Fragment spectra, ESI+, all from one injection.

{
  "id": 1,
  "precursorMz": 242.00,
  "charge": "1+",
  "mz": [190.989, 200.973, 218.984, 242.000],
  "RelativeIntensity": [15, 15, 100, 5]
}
Likely inorganic or metal-containing ion. Retention time: 33 s.

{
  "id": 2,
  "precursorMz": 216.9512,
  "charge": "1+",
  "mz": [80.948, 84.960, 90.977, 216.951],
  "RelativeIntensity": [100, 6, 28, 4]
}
Likely inorganic or metal-containing ion. Retention time: 34 s.

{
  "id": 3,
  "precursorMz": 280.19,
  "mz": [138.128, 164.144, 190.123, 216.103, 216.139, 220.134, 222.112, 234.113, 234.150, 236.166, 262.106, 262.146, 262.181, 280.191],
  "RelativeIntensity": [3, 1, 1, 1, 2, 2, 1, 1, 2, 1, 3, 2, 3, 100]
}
Small ions: 164.144 C11H18N+, 138.128 C9H16N+. Retention time: 42 s.

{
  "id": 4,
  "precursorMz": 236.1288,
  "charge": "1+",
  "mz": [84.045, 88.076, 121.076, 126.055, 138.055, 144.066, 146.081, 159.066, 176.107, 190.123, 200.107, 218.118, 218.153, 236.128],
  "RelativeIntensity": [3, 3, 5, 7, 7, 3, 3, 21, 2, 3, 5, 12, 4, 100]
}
Small ions: 144.066 C6H10NO3+, 138.055 C7H8NO2+, 126.055 C6H8NO2+, 88.076 C4H10NO+, 84.045 C4H6NO+. Retention time: 40 s.

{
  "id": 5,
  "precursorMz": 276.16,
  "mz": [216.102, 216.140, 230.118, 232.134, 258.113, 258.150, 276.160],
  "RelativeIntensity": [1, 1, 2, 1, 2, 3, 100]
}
Unassigned. Retention time: 42 s.

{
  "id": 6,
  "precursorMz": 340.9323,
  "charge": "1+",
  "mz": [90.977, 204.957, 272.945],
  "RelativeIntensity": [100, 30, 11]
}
Likely inorganic or metal-containing ion. Retention time: 35 s.

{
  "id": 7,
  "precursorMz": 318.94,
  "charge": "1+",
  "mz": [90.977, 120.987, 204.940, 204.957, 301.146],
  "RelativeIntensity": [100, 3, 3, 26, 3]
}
Likely inorganic or metal-containing ion. A better scan would help confirm this. Retention time: 34 s.

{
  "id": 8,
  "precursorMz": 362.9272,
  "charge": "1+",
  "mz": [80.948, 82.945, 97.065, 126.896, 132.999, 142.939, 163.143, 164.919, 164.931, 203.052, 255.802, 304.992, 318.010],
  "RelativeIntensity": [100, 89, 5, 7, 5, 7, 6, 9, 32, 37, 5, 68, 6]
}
Likely inorganic or metal-containing ion. Retention time: 36 s.

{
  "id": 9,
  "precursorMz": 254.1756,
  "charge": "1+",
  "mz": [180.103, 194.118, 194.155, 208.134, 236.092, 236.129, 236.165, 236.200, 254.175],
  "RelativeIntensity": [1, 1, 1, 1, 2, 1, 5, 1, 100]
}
Not annotated. Retention time: 41 s.

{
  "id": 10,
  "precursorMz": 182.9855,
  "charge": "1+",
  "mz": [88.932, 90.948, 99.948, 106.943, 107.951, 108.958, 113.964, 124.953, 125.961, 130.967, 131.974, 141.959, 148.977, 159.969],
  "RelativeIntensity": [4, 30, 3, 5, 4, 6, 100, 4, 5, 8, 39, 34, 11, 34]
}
Likely inorganic or metal-containing ion. Retention time: 31 s.

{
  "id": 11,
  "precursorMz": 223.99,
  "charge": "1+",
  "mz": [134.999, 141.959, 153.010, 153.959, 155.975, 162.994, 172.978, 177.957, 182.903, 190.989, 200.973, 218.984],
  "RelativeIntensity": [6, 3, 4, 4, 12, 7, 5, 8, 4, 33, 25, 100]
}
Likely inorganic or metal-containing ion. Retention time: 33 s.

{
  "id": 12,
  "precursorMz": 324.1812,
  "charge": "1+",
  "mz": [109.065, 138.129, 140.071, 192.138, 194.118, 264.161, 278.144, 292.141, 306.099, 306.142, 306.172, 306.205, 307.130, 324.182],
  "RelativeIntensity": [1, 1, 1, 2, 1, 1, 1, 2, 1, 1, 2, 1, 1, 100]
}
Small ions: 140.071 C7H10NO2+, 109.065 C7H9O+. Retention time: 42 s.

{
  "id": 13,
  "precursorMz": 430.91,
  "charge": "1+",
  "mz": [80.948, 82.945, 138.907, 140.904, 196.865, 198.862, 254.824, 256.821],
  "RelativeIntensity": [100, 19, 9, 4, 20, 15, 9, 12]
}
Likely inorganic or metal-containing ion. Retention time: 36 s.

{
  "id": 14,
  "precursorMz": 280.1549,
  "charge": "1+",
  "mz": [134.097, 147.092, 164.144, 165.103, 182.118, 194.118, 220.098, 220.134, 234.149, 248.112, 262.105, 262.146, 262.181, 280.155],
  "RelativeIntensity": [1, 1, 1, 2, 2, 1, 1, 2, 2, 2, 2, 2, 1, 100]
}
Small ions: 164.144 C11H18N+, 147.092 C9H11N2+, 134.097 C9H12N+. Retention time: 39 s.

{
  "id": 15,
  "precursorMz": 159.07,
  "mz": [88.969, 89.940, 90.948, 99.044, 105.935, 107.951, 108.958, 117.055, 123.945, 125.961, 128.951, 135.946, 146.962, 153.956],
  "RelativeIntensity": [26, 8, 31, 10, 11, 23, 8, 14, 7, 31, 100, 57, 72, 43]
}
Likely inorganic or metal-containing ion. Retention time: 31 s.

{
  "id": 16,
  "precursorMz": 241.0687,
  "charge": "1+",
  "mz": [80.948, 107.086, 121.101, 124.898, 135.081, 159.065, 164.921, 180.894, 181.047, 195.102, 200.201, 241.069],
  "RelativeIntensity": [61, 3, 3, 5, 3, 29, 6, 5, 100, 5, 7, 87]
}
Small ions: 159.065 C7H11O4+. Retention time: 36 s.

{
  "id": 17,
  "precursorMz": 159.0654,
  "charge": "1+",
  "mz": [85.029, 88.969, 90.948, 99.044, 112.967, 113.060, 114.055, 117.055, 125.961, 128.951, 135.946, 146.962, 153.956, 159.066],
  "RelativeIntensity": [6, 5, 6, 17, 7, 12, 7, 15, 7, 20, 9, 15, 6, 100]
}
Small ions: 117.055 C5H9O3+, 114.055 C5H8NO2+, 113.060 C6H9O2+, 99.044 C5H7O2+, 85.029 C4H5O2+. Retention time: 49 s.

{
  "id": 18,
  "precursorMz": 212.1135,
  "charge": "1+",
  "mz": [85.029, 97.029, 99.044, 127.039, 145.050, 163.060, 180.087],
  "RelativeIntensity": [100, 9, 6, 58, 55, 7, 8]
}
No annotation. Retention time: 50 s.

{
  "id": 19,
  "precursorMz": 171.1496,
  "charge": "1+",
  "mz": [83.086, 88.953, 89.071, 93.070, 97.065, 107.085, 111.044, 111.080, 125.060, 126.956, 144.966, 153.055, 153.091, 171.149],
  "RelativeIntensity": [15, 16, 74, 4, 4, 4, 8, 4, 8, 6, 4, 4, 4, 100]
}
Small ions: 111.080 C7H11O+, 97.065 C6H9O+, 89.071 C3H9N2O+, 83.086 C6H11+. Retention time: 46 s.

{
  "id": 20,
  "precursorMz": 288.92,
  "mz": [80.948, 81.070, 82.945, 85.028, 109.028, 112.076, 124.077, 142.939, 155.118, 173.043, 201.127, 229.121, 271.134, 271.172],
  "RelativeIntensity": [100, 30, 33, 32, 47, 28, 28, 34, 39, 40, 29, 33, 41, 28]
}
Likely inorganic or metal-containing ion. A better scan would help confirm this. Retention time: 37 s.

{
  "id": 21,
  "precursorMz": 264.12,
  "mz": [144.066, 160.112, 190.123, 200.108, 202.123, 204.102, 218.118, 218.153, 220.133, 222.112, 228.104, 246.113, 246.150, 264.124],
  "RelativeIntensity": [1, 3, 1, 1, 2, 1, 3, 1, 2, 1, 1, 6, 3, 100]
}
Small ions: 144.066 C6H10NO3+. Retention time: 39 s.

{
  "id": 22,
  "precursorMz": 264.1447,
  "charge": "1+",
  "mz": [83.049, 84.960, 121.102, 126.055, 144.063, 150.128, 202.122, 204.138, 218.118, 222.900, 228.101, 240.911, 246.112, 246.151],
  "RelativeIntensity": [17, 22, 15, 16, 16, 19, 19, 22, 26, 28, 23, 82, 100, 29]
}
Small ions: 83.049 C5H7O+. Retention time: 45 s.

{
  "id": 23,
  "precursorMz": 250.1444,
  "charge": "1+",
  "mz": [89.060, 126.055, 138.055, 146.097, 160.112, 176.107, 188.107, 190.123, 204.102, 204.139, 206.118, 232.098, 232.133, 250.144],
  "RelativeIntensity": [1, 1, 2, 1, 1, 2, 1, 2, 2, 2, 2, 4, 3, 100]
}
Small ions: 160.112 C11H14N+, 146.097 C10H12N+, 138.055 C7H8NO2+, 126.055 C6H8NO2+, 89.060 C4H9O2+. Possible markers: 89.060 (polyethylene glycol unit). Retention time: 38 s.

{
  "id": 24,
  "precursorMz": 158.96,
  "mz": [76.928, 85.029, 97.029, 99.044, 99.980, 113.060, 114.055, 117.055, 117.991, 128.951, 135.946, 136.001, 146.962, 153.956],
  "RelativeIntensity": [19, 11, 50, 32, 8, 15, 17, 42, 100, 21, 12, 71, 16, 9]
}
Likely inorganic or metal-containing ion. A better scan would help confirm this. Retention time: 37 s.

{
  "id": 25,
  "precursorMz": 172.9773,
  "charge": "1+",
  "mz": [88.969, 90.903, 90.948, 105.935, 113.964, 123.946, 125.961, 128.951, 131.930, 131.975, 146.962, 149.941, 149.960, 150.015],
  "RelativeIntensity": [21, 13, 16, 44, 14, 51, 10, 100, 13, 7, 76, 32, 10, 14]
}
Likely inorganic or metal-containing ion. Retention time: 47 s.

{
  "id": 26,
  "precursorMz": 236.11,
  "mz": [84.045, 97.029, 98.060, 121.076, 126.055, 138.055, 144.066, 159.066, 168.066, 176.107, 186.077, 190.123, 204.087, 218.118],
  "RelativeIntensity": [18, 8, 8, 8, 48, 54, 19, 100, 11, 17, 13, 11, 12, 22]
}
Small ions: 98.060 C5H8NO+, 84.045 C4H6NO+. Possible markers: 84.045 (glutamate or glutamine fragment). Retention time: 37 s.

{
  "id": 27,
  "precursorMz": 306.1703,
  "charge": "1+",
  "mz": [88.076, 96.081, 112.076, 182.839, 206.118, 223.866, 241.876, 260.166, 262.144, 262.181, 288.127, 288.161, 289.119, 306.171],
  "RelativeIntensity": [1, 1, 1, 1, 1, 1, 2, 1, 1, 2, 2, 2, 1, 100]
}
Small ions: 112.076 C6H10NO+, 96.081 C6H10N+, 88.076 C4H10NO+. Retention time: 42 s.

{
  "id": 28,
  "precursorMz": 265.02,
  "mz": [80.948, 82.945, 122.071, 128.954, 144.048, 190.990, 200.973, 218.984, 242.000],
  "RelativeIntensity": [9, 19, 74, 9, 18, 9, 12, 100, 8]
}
Likely inorganic or metal-containing ion. A better scan would help confirm this. Retention time: 34 s.

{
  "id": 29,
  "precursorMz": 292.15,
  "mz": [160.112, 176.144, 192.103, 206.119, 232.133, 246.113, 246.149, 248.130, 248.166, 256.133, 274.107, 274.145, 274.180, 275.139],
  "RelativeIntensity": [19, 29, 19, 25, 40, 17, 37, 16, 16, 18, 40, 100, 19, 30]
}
Probably not a sample metabolite as such: calcium adduct ion, CaC11H28N2O2S+. Retention time: 40 s.

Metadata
Source given for the study: environmental samples
Acquired on: Q Exactive
Study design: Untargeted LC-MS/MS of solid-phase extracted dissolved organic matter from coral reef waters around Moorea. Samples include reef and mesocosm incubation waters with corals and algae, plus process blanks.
Sample: extract: solid-phase extraction (PPL); material: reef seawater dissolved organic matter (PPL extract); setting: coral reef, Moorea
Project: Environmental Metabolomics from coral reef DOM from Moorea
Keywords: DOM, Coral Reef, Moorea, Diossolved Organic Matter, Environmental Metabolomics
